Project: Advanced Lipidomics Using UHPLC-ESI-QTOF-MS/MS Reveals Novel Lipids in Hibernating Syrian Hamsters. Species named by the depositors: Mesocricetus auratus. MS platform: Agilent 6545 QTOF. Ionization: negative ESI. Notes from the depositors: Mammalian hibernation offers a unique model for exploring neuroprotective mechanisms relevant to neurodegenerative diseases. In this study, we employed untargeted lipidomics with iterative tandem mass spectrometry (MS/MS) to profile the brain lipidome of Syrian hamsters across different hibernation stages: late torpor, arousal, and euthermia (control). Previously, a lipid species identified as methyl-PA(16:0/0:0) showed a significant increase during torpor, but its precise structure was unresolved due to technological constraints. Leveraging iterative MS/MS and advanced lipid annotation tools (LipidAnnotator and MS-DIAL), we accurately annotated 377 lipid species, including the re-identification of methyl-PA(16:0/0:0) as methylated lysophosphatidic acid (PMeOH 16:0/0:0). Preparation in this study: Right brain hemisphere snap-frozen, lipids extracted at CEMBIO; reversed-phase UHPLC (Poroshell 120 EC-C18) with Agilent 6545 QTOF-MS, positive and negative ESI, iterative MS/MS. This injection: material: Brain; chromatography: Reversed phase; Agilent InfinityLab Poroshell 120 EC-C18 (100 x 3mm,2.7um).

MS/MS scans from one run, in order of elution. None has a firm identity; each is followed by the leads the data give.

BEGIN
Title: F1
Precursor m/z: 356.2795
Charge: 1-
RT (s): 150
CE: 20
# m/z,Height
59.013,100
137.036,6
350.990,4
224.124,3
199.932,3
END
Candidate ion formulas, none certain: C20H38NO4-, score 0.27.

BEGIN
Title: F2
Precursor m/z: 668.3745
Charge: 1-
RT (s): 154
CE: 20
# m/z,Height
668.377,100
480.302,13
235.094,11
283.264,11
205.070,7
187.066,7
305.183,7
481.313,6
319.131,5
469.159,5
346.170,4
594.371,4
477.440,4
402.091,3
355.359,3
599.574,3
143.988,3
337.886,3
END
Losses from the precursor: C2H2O3 to 594.371.

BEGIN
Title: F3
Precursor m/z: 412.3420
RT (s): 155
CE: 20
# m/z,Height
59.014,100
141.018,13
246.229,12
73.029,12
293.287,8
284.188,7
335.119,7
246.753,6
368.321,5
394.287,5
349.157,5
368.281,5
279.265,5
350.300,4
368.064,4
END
Candidate ion formulas, none certain: C24H46NO4-, score 0.79. Top candidate: [M-H]- of C24H47NO4. Assuming C24H46NO4-: fragment formulas: 368.281 C21H38NO4-, 293.287 C20H37O-, 284.188 C15H26NO4-, 141.018 C6H5O4-, 73.029 C3H5O2-, 59.014 C2H3O2-.

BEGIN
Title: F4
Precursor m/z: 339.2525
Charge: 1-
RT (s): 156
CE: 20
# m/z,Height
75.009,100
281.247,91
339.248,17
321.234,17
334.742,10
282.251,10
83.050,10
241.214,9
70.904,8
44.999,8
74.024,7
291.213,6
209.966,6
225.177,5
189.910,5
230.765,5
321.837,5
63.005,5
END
Best ion formula, uncertain: C20H35O4-.
Peaks:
m/z 44.999 CHO2-
m/z 75.009 C2H3O3-
m/z 83.050 C5H7O-
m/z 281.247 C18H33O2- (C2H2O2 lost)

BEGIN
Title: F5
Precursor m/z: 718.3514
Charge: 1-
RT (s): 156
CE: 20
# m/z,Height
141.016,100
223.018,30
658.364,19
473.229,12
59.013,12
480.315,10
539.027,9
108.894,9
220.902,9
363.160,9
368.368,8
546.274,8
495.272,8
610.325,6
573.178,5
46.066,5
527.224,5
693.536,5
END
Unassigned.

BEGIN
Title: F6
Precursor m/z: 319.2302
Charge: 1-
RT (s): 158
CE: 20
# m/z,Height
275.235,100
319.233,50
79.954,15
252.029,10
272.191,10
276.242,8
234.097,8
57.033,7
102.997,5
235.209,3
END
Candidate ion formulas, none certain: C20H31O3-, score 0.28.

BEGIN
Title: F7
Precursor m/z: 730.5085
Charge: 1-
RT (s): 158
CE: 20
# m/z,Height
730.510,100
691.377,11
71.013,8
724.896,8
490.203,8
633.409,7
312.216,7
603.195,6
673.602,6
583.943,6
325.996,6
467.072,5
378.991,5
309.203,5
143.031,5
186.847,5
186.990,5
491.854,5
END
Unknown.

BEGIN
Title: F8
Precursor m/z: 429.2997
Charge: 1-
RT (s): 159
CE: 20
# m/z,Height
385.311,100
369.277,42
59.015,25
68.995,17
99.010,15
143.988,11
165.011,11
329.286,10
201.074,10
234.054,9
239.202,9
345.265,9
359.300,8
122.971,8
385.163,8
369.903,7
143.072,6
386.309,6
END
Losses from the precursor: CO2 to 385.311, C2H4O2 to 369.277.

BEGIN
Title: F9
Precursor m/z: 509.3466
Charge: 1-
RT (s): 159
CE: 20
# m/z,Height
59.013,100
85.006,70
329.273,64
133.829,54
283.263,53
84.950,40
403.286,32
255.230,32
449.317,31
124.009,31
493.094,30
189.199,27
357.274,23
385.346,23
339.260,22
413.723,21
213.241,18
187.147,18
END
Unknown.

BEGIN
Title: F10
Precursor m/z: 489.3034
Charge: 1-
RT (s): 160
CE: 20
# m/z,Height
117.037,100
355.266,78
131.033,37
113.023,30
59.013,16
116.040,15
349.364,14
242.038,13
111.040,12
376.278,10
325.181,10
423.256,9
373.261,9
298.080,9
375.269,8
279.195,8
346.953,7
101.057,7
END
Unknown.

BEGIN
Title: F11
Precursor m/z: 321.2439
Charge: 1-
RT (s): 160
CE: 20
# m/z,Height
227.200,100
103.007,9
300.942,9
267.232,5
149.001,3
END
Best ion formula, uncertain: C20H33O3-.
Peaks:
m/z 227.200 C14H27O2- (C6H6O lost)
m/z 267.232 C17H31O2- (C3H2O lost)

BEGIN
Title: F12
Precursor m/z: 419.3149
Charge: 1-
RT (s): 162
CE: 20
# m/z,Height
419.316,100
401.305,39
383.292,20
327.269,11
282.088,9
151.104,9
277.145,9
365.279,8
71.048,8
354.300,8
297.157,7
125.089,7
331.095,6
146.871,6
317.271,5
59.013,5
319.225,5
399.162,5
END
Best ion formula, uncertain: C26H43O4-.
Peaks:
m/z 59.013 C2H3O2-
m/z 277.145 C16H21O4-
m/z 317.271 C18H37O4-
m/z 319.225 C20H31O3-
m/z 327.269 C23H35O- (C3H8O3 lost)
m/z 383.292 C26H39O2- (2 H2O lost)
m/z 401.305 C26H41O3- (H2O lost)
m/z 419.316 C26H43O4- precursor
Structure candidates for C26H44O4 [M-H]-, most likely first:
Obeticholic acid, CCC1C(O)C2C3CCC(C(C)CCC(=O)O)C3(C)CCC2C2(C)CCC(O)CC12 0.30
not listed 0.70

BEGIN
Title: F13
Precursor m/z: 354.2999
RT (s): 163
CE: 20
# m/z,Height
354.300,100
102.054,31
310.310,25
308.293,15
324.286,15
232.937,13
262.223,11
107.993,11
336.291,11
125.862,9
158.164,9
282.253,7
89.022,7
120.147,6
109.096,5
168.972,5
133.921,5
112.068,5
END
Candidate ion formulas, none certain: C21H40NO3-, score 0.84. Assuming C21H40NO3-: main product ions: 336.291 C21H38NO2-, 310.310 C20H40NO-, 308.293 C20H38NO-, 102.054 C4H8NO2-. Losses from the precursor: H2O to 336.291, CO2 to 310.310, CH2O2 to 308.293.

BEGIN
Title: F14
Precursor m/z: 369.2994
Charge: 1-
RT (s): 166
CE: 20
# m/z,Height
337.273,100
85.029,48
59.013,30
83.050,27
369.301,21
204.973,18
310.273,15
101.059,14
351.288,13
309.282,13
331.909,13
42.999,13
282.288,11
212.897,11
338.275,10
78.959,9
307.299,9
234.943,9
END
Best ion formula, uncertain: C22H41O4-.
Peaks:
m/z 59.013 C2H3O2-
m/z 83.050 C5H7O-
m/z 85.029 C4H5O2-
m/z 101.059 C5H9O2-
m/z 307.299 C21H39O- (CH2O3 lost)
m/z 309.282 C20H37O2- (C2H4O2 lost)
m/z 337.273 C21H37O3- (CH4O lost)
m/z 351.288 C22H39O3- (H2O lost)
m/z 369.301 C22H41O4- precursor
Structure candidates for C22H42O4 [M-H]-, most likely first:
Docosanedioate, O=C(O)CCCCCCCCCCCCCCCCCCCCC(=O)O 0.18
Di(2-ethylhexyl) adipate, CCCCC(CC)COC(=O)CCCCC(=O)OCC(CC)CCCC 0.06
not listed 0.76

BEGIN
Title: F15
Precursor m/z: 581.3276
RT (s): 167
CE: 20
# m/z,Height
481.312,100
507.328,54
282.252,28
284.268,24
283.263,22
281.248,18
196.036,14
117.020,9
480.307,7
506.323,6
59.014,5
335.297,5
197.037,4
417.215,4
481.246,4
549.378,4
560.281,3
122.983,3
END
Losses from the precursor: C2H2O3 to 507.328. The spectrum may be mixed.

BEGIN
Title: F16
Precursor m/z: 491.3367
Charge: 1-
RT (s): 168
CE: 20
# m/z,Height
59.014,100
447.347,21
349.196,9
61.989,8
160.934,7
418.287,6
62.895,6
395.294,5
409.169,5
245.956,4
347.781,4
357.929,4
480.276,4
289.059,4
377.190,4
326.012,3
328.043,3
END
Losses from the precursor: CO2 to 447.347.

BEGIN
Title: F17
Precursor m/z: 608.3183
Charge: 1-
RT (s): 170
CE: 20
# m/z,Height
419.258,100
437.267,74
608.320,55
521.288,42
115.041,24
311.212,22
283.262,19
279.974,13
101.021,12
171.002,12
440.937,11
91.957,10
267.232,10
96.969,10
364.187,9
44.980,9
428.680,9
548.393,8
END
Candidate ion formulas, none certain: C28H51NO11P-, score 0.58. Top candidate: [M-H]- of C28H52NO11P. Assuming C28H51NO11P-: main product ions: 521.288 C25H46O9P-, 437.267 C21H42O7P-, 419.258 C21H40O6P-, 364.187 C16H31NO6P-, 283.262 C18H35O2-, 267.232 C17H31O2-, 115.041 C5H7O3-, 96.969 H2O4P-.

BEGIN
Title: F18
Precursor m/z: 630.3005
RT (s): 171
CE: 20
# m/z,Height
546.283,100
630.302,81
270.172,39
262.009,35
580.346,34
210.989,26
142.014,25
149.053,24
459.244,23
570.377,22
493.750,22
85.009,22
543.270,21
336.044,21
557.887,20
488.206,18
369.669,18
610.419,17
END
Candidate ion formulas, none certain: C30H49NO11P-, score 0.10.

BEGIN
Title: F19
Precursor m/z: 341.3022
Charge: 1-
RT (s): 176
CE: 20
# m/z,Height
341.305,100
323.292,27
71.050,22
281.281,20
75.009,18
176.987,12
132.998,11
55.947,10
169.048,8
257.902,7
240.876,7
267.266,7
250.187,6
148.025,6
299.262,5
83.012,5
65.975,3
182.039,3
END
Losses from the precursor: H2O to 323.292, C2H4O2 to 281.281.

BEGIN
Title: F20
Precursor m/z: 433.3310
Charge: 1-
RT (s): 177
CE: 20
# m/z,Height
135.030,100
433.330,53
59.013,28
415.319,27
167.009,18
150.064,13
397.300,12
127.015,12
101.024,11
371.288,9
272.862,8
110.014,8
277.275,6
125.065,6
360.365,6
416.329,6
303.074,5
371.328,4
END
Losses from the precursor: H2O to 415.319.

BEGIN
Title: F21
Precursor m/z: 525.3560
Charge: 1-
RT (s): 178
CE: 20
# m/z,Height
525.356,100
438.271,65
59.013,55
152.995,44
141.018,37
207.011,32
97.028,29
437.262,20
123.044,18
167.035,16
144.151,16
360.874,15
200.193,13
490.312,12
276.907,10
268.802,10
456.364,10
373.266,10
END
Not annotated.

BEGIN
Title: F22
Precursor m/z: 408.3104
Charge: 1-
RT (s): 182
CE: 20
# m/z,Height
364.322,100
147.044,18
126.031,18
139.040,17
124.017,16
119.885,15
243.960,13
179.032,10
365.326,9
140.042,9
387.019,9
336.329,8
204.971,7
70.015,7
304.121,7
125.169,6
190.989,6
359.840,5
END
Candidate ion formulas, none certain: C24H42NO4-, score 0.76. Top candidate: [M-H]- of C24H43NO4. Assuming C24H42NO4-: fragment formulas: 364.322 C23H42NO2-, 336.329 C22H42NO-, 147.044 C9H7O2-, 139.040 C7H7O3-. Losses from the precursor: CO2 to 364.322.

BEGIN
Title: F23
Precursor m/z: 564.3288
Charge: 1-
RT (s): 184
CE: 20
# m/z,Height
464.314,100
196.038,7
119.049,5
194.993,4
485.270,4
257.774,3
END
Candidate ion formulas, none certain: C27H51NO9P-, score 0.60. Top candidate: [M-H]- of C27H52NO9P. Assuming C27H51NO9P-: assigned ions: 464.314 C23H47NO6P-, 119.049 C8H7O-.

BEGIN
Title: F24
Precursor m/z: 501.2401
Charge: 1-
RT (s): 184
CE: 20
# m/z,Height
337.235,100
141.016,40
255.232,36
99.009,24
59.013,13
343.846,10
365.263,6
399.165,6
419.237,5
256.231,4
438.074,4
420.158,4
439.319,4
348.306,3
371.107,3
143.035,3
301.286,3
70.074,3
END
No annotation.

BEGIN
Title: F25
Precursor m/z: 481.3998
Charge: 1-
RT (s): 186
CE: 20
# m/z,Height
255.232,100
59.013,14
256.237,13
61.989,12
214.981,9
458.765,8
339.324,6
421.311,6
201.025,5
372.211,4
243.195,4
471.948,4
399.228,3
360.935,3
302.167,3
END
Candidate ion formulas, none certain: C28H53N2O4-, score 0.25.
